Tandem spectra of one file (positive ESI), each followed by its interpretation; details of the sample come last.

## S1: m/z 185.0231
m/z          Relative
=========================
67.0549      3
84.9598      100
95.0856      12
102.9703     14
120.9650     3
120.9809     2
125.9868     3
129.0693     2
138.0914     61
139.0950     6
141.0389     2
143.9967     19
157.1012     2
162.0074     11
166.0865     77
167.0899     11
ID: Formula: undetermined. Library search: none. Eluted at 3.3 min.

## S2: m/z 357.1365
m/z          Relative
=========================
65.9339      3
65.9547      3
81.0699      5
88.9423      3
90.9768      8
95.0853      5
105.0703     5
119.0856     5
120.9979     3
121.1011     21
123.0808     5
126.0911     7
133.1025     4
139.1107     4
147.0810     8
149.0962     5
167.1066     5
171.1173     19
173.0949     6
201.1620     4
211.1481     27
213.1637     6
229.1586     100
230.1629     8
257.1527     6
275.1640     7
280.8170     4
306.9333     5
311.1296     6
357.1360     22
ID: C17H25O6S+; most likely C17H24O6S as [M+H]+. No structure assigned. Confidence 0.70. Eluted at 3.4 min.
Fragment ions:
357.1360 = precursor
275.1640 = C17H23O3+ (loss of H2O3S)
257.1527 = C17H21O2+ (loss of H4O4S)
229.1586 = C16H21O+
213.1637 = C16H21+
211.1481 = C16H19+
171.1173 = C13H15+
167.1066 = C10H15O2+
149.0962 = C10H13O+
147.0810 = C10H11O+
123.0808 = C8H11O+
121.1011 = C9H13+
119.0856 = C9H11+
105.0703 = C8H9+
95.0853 = C7H11+
81.0699 = C6H9+

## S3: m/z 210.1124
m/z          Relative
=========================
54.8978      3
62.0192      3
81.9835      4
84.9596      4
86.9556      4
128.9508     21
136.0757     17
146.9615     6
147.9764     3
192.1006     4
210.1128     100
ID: Composition C11H16NO3+; not identified further. A better scan would help confirm this. Eluted at 3.4 min.

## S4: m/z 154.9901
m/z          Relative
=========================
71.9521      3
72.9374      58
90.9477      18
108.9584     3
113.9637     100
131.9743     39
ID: Reads as inorganic or metal-containing ion. Confidence 0.80. Eluted at 3.5 min.

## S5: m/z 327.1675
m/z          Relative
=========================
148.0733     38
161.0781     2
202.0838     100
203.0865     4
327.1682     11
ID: Best ion formula, uncertain: C17H24N2NaO3+. Confidence 0.69. Eluted at 3.3 min.
Fragment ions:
327.1682 = precursor
202.0838 = C10H13NNaO2+
148.0733 = C7H11NNaO+

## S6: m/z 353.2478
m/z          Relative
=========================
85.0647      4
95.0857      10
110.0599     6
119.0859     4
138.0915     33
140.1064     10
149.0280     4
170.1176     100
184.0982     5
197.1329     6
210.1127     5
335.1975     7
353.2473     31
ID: Best ion formula, uncertain: C24H33O2+. This ion alone may not settle the call. Some main peaks are unassigned, so the spectrum may be mixed. Eluted at 3.3 min.

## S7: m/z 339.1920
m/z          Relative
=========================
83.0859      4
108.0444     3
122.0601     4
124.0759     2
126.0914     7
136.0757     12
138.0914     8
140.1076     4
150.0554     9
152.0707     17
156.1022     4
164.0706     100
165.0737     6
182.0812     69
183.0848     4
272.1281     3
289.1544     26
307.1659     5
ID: Best ion formula, uncertain: C20H28NaO3+. This ion alone may not settle the call. Some main peaks are unassigned, so the spectrum may be mixed. Eluted at 3.3 min.

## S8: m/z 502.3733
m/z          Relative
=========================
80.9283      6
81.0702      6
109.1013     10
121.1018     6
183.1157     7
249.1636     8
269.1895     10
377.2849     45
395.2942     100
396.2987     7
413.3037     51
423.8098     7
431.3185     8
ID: C27H52NO7+; most likely C27H48O7 as [M+NH4]+. No structure assigned. Some main peaks are unassigned, so the spectrum may be mixed. Eluted at 3.4 min.

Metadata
Source: Rattus norvegicus
Mass spectrometer: Q Exactive
Preparation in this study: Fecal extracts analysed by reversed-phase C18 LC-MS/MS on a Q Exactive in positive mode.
Material: feces
Treatment: prebiotic diet
Setting: chronic disruption of rhythms
Data set: ONR Primary - Rat - fecal
Keywords: ONR, Stool, metabolomics, sleep, GNPS
